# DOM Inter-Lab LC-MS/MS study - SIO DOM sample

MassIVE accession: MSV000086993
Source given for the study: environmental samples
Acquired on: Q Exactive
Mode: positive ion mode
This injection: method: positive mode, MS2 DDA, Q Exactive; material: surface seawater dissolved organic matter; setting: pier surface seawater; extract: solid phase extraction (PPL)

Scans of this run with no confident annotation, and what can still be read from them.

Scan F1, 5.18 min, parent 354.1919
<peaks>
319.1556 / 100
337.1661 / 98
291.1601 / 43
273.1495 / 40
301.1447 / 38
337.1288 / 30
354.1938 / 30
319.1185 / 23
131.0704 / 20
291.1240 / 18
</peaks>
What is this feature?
Likely formula C18H24O6 ([M+NH4]+, ion C18H28NO6+).

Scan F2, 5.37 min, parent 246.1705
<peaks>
229.1436 / 100 C12H21O4+ (NH3 lost)
193.1222 / 84 C12H17O2+ (2 H2O + NH3 lost)
211.1328 / 33 C12H19O3+ (H2O + NH3 lost)
165.1274 / 30 C11H17O+ (CH7NO3 lost)
147.1168 / 27 C11H15+ (CH9NO4 lost)
169.0859 / 9 C9H13O3+ (C3H11NO lost)
109.0650 / 9 C7H9O+
183.1379 / 8 C11H19O2+ (CH5NO2 lost)
175.1116 / 6 C12H15O+ (H9NO3 lost)
123.1169 / 5 C9H15+
</peaks>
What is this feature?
Tentatively the lipid FA 12:2;O2 (C12H20O4, [M+NH4]+).

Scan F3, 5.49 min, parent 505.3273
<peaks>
487.3160 / 100 C28H43N2O5+ (H2O lost)
505.3268 / 99 C28H45N2O6+ (precursor)
469.3055 / 37 C28H41N2O4+ (2 H2O lost)
389.2795 / 5 C23H37N2O3+
177.0907 / 5 C11H13O2+
425.3150 / 4
98.0968 / 4
248.2007 / 3
107.0856 / 3
123.0806 / 3
</peaks>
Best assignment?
Likely formula C28H44N2O6 ([M+H]+, ion C28H45N2O6+).

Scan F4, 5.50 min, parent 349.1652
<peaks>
349.1646 / 100 C19H25O6+ (precursor)
331.1543 / 77 C19H23O5+ (H2O lost)
331.1911 / 55
285.1487 / 54 C18H21O3+ (CH2O2 + H2O lost)
303.1957 / 49
303.1595 / 39 C18H23O4+ (CH2O2 lost)
313.1803 / 32
285.1848 / 31
313.1437 / 31 C19H21O4+ (2 H2O lost)
97.0651 / 31 C6H9O+
</peaks>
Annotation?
Likely formula C19H24O6 ([M+H]+, ion C19H25O6+).

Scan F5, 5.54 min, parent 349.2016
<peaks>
349.2020 / 100 C20H29O5+ (precursor)
331.1545 / 66
303.1597 / 53 C18H23O4+ (C2H6O lost)
303.1962 / 52 C19H27O3+ (CH2O2 lost)
331.1910 / 51 C20H27O4+ (H2O lost)
285.1490 / 39 C18H21O3+ (C2H8O2 lost)
321.2068 / 38 C19H29O4+ (CO lost)
313.1438 / 35
313.1807 / 32 C20H25O3+ (2 H2O lost)
285.1850 / 29 C19H25O2+ (CH2O2 + H2O lost)
</peaks>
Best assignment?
Likely formula C20H28O5 ([M+H]+, ion C20H29O5+).

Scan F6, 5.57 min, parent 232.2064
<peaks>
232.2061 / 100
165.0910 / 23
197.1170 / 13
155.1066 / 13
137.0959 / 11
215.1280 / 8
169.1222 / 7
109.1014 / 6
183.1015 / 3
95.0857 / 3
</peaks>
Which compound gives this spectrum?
By mass alone: 109.1014 C8H13+, 95.0857 C7H11+. No confident formula. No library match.

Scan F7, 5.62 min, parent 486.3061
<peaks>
244.1543 / 100 C12H22NO4+
486.3053 / 46 C25H44NO8+ (precursor)
123.1169 / 23 C9H15+
101.0236 / 19 C4H5O3+
145.0495 / 14 C6H9O4+
202.1070 / 7 C9H16NO4+
81.0700 / 7 C6H9+
84.0809 / 6 C5H10N+
102.0916 / 6 C5H12NO+
187.0963 / 5 C9H15O4+
</peaks>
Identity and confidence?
Ion formula probably C25H44NO8+.
Candidates for C25H43NO8 [M+H]+, with the chance of each: 0.11 CC(C)OC(=O)CCC(=O)OCCN1C(C)(C)CC(OC(=O)CCC(=O)OC(C)C)CC1(C)C (in silico); 0.89 something else

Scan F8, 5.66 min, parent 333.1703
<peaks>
333.1716 / 100 C19H25O5+ (precursor)
280.1627 / 92
315.1607 / 49
252.1678 / 46
262.1520 / 45
287.1654 / 36
269.1547 / 26 C18H21O2+ (CH2O2 + H2O lost)
315.1237 / 22
297.1497 / 21
123.0806 / 19
</peaks>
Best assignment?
The ion is C19H25O5+.

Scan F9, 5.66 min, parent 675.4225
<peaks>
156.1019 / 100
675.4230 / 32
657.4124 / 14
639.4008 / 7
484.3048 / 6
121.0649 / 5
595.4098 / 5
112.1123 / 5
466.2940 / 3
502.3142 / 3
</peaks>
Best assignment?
Precursor loses H2O to 657.4124. Ranked ion formulas (unconfirmed): C37H59N2O9+ (100% of fragment height). If right, neutral C37H58N2O9, [M+H]+. Under C37H59N2O9+: peaks explained: 657.4124 C37H57N2O8+, 639.4008 C37H55N2O7+, 595.4098 C36H55N2O5+, 484.3048 C29H42NO5+, 156.1019 C8H14NO2+, 121.0649 C8H9O+, 112.1123 C7H14N+. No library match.

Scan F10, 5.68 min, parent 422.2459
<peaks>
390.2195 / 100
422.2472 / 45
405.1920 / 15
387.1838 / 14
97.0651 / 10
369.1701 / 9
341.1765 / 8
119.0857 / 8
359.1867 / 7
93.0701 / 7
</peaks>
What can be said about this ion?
Precursor loses CH4O to 390.2195. By mass alone: 119.0857 C9H11+, 97.0651 C6H9O+, 93.0701 C7H9+. Ranked ion formulas (unconfirmed): C23H37NO4P+ (69% of fragment height). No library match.

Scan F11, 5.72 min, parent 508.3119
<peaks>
121.0650 / 100 C8H9O+ from *CCOc1ccccc1
89.0599 / 75 C4H9O2+ from *CCOCCO
165.0911 / 49 C10H13O2+ from *CCOCCOc1ccccc1
133.0860 / 45 C6H13O3+ from *CCOCCOCCO
93.0702 / 17 C7H9+
177.1122 / 15 C8H17O4+ from *CCOCCOCCOCCO
209.1170 / 15 C12H17O3+ from *CCOCCOCCOc1ccccc1
491.2899 / 11
97.0651 / 11 C6H9O+
147.0805 / 9 C10H11O+
</peaks>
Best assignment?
[M+NH4]+ of C24H42O10, probably OCCOCCOCCOCCOCCOCCOCCOCCOCCOc1ccccc1. Likely class: Phenol ethers.
Candidates for C24H42O10 [M+NH4]+, with the chance of each: 0.74 OCCOCCOCCOCCOCCOCCOCCOCCOCCOc1ccccc1; 0.26 something else

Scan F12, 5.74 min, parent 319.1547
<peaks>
301.1448 / 100
319.1547 / 84 C18H23O5+ (precursor)
255.1380 / 50 C17H19O2+ (CH2O2 + H2O lost)
241.1224 / 41 C16H17O2+ (C2H6O3 lost)
259.1332 / 34 C16H19O3+ (C2H4O2 lost)
273.1485 / 28 C17H21O3+ (CH2O2 lost)
213.1273 / 25 C15H17O+
283.1332 / 25 C18H19O3+ (2 H2O lost)
199.1117 / 21 C14H15O+
227.1430 / 18 C16H19O+ (C2H4O4 lost)
</peaks>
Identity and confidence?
The ion is C18H23O5+.

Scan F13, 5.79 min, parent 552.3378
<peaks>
121.0649 / 100 C8H9O+ from *CCOc1ccccc1
89.0599 / 73 C4H9O2+ from *CCOCCO
133.0860 / 44 C6H13O3+ from *CCOCCOCCO
165.0911 / 42 C10H13O2+ from *CCOCCOc1ccccc1
209.1172 / 15 C12H17O3+ from *CCOCCOCCOc1ccccc1
93.0702 / 15 C7H9+
177.1122 / 14 C8H17O4+ from *CCOCCOCCOCCO
87.0442 / 12 C4H7O2+
535.3117 / 9 C26H47O11+ (NH3 lost)
147.0805 / 9 C10H11O+
</peaks>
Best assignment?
[M+NH4]+ of C26H46O11, probably OCCOCCOCCOCCOCCOCCOCCOCCOCCOCCOc1ccccc1. Likely class: Phenol ethers.
Candidates for C26H46O11 [M+NH4]+, with the chance of each: 0.73 OCCOCCOCCOCCOCCOCCOCCOCCOCCOCCOc1ccccc1; 0.27 something else

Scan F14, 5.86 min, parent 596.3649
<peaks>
121.0649 / 100 C8H9O+ from *CCOc1ccccc1
89.0599 / 80 C4H9O2+ from *CCOCCO
133.0859 / 46 C6H13O3+ from *CCOCCOCCO
165.0910 / 40 C10H13O2+ from *CCOCCOc1ccccc1
93.0701 / 18 C7H9+
209.1172 / 18 C12H17O3+ from *CCOCCOCCOc1ccccc1
177.1122 / 15 C8H17O4+ from *CCOCCOCCOCCO
87.0443 / 12 C4H7O2+
104.1072 / 10
147.0804 / 10 C10H11O+
</peaks>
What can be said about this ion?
[M+NH4]+ of C28H50O12, probably OCCOCCOCCOCCOCCOCCOCCOCCOCCOCCOCCOc1ccccc1. Likely class: Phenol ethers.
Candidates for C28H50O12 [M+NH4]+, with the chance of each: 0.76 OCCOCCOCCOCCOCCOCCOCCOCCOCCOCCOCCOc1ccccc1; 0.24 something else

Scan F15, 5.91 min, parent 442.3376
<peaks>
59.0493 / 100 C3H7O+
117.0911 / 45 C6H13O2+
175.1327 / 17 C9H19O3+
425.3102 / 7 C21H45O8+ (NH3 lost)
57.0337 / 7 C3H5O+
233.1748 / 6 C12H25O4+
115.0755 / 3
99.0807 / 2
251.1852 / 2
101.0964 / 1
</peaks>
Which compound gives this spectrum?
[M+NH4]+ of C21H44O8, probably PPG (7), CC(O)COC(C)COC(C)COC(C)COC(C)COC(C)COC(C)CO. Likely class: Organooxygen compounds.
Candidates for C21H44O8 [M+NH4]+, with the chance of each: 0.86 PPG (7), CC(O)COC(C)COC(C)COC(C)COC(C)COC(C)COC(C)CO; 0.03 CC(O)COCC(C)OCC(C)OCC(C)OCC(C)OCC(C)OCC(C)O; 0.11 something else

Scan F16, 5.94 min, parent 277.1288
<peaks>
157.0495 / 100 C7H9O4+
133.0494 / 15 C5H9O4+
129.0182 / 8 C5H5O4+
259.1331 / 8
123.0804 / 7
231.1378 / 7
203.0908 / 6 C9H15O5+ (C3H6O2 lost)
217.1223 / 5
105.0185 / 5 C3H5O4+
115.0390 / 4
</peaks>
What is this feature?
Tentatively Triethyl citrate, CCOC(=O)CC(O)(CC(=O)OCC)C(=O)OCC (C12H20O7, [M+H]+).
Candidates for C12H20O7 [M+H]+, with the chance of each: 0.61 Triethyl citrate, CCOC(=O)CC(O)(CC(=O)OCC)C(=O)OCC; 0.39 something else

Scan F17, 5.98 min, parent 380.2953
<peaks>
380.2948 / 100 C26H38NO+ (precursor)
286.2166 / 62 C19H28NO+ (C7H10 lost)
147.1043 / 57 C10H13N+•
363.1808 / 14
345.1699 / 14
95.0858 / 12 C7H11+
362.2840 / 10 C26H36N+ (H2O lost)
146.0964 / 10 C10H12N+
299.1643 / 7
317.1751 / 7
</peaks>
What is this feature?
Ion formula probably C26H38NO+.

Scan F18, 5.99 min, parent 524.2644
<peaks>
524.2635 / 100 C30H38NO7+ (precursor)
436.2476 / 38 C27H34NO4+ (C3H4O3 lost)
420.2529 / 21 C27H34NO3+
394.2374 / 9 C25H32NO3+
464.2426 / 4 C28H34NO5+ (C2H4O2 lost)
198.1274 / 4 C14H16N+
147.1044 / 2
97.0651 / 2 C6H9O+
506.2858 / 1
123.0804 / 1
</peaks>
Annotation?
Ion formula probably C30H38NO7+.

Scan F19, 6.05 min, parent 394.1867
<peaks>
359.1476 / 100
377.1572 / 66
137.0596 / 38 C8H9O2+
347.1490 / 30 C19H23O6+ (CH5NO lost)
331.1530 / 23
333.1336 / 21 C18H21O6+ (C2H7NO lost)
329.1389 / 19 C19H21O5+ (CH7NO2 lost)
155.0703 / 19 C8H11O3+
81.0700 / 18 C6H9+
205.0858 / 17 C12H13O3+
</peaks>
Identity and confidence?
Likely formula C20H24O7 ([M+NH4]+, ion C20H28NO7+).

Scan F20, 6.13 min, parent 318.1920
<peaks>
113.0600 / 100 C6H9O2+
97.0651 / 71 C6H9O+
219.1018 / 48 C13H15O3+ (C2H13NO3 lost)
99.0443 / 42 C5H7O2+
111.0807 / 35 C7H11O+
99.0807 / 31 C6H11O+
251.1281 / 31 C14H19O4+ (CH9NO2 lost)
101.0601 / 26 C5H9O2+
115.0755 / 25 C6H11O2+
195.1377 / 24 C12H19O2+
</peaks>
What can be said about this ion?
Ion formula probably C15H28NO6+.

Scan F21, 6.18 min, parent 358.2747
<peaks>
358.2740 / 100 C23H36NO2+ (precursor)
139.0751 / 13 C8H11O2+
169.0858 / 10
305.1743 / 8
323.1854 / 8
109.1014 / 7 C8H13+
109.0651 / 5 C7H9O+
97.0651 / 4 C6H9O+
95.0857 / 4 C7H11+
197.1170 / 4
</peaks>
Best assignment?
Ion formula probably C23H36NO2+.

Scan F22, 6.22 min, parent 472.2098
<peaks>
247.0885 / 100 C15H16ClO+
171.0803 / 95 C12H11O+
197.0958 / 89 C14H13O+
107.0494 / 79 C7H7O+
211.1118 / 62 C15H15O+
419.1609 / 33 C23H28ClO5+ (2 H2O + NH3 lost)
155.0702 / 30 C8H11O3+
173.0957 / 30 C12H13O+
221.0963 / 28 C16H13O+
265.0989 / 26 C15H18ClO2+
</peaks>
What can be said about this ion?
Ion formula probably C23H35ClNO7+.

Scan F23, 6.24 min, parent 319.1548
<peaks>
319.1556 / 100 C18H23O5+ (precursor)
301.1452 / 47
301.1811 / 39
273.1498 / 33
252.1312 / 27
259.1330 / 25 C16H19O3+ (C2H4O2 lost)
255.1383 / 23 C17H19O2+ (CH2O2 + H2O lost)
81.0700 / 22 C6H9+
123.0806 / 20
107.0859 / 19 C8H11+
</peaks>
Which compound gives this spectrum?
Likely formula C18H22O5 ([M+H]+, ion C18H23O5+).

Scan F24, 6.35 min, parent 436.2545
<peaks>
201.1119 / 100 C10H17O4+
401.2193 / 31
111.0442 / 24 C6H7O2+
273.1699 / 20 C14H25O5+
129.0546 / 18 C6H9O3+
99.0443 / 15 C5H7O2+
101.0600 / 15 C5H9O2+
97.0650 / 13 C6H9O+
419.2119 / 10
55.0545 / 9 C4H7+
</peaks>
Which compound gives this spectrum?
[M+NH4]+ of C20H34O9; a weak lead is (AA-BD)2 linear, O=C(O)CCCCC(=O)OCCCCOC(=O)CCCCC(=O)OCCCCO or something close to it.
Candidates for C20H34O9 [M+NH4]+, with the chance of each: 0.11 (AA-BD)2 linear, O=C(O)CCCCC(=O)OCCCCOC(=O)CCCCC(=O)OCCCCO; 0.03 O=C(O)CCCCC(=O)OCCCCOCCCCOC(=O)CCCCC(=O)O (in silico); 0.86 something else

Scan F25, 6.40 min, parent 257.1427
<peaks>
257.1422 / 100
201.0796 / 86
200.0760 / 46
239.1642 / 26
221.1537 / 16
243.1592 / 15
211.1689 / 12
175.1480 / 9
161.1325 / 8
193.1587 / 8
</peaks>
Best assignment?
Precursor loses C4H8 to 201.0796. By mass alone: 161.1325 C12H17+. No confident formula. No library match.

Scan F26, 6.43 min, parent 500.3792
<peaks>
59.0493 / 100 C3H7O+
117.0911 / 48 C6H13O2+
175.1327 / 18 C9H19O3+
57.0337 / 8 C3H5O+
233.1747 / 6 C12H25O4+
483.3522 / 5 C24H51O9+ (NH3 lost)
115.0754 / 4
99.0808 / 2
101.0963 / 2
291.2173 / 2
</peaks>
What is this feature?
[M+NH4]+ of C24H50O9, probably PPG (8), CC(O)COC(C)COC(C)COC(C)COC(C)COC(C)COC(C)COC(C)CO. Likely class: Organooxygen compounds.
Candidates for C24H50O9 [M+NH4]+, with the chance of each: 0.72 PPG (8), CC(O)COC(C)COC(C)COC(C)COC(C)COC(C)COC(C)COC(C)CO; 0.06 CC(O)COC(C)COC(C)COC(C)COCC(C)OCC(C)OCC(C)OCC(C)O; 0.22 something else

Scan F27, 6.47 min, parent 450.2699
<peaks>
227.1278 / 100 C12H19O4+
415.2330 / 71 C21H35O8+ (H2O + NH3 lost)
245.1382 / 48 C12H21O5+
125.0961 / 47 C8H13O+
189.1119 / 47 C9H17O4+
97.0650 / 28 C6H9O+
97.1015 / 27 C7H13+
99.0443 / 26 C5H7O2+
397.2259 / 16
113.0599 / 16 C6H9O2+
</peaks>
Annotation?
Ion formula probably C21H40NO9+.

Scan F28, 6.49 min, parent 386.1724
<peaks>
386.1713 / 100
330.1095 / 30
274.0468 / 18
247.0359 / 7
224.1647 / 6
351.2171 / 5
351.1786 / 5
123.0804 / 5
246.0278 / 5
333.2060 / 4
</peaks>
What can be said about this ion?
Precursor loses C4H8 to 330.1095. No confident formula. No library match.

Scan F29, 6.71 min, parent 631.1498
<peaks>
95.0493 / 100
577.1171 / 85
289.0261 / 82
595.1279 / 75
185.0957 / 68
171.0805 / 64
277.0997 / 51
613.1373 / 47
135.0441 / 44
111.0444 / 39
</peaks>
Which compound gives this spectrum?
Precursor loses H2O to 613.1373, 2 H2O to 595.1279, 3 H2O to 577.1171. Ranked ion formulas (unconfirmed): C20H32N4O17P+ (100% of fragment height). If right, neutral C20H31N4O17P, [M+H]+. Under C20H32N4O17P+: main product ions: 613.1373 C20H30N4O16P+, 595.1279 C20H28N4O15P+, 577.1171 C20H26N4O14P+, 111.0444 C6H7O2+, 95.0493 C6H7O+. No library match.

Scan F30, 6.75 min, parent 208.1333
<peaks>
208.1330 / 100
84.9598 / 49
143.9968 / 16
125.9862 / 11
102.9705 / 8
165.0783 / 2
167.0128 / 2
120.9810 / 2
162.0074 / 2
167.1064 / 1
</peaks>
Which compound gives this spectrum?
Ion formula probably C12H18NO2+. The call may need more than this one scan.
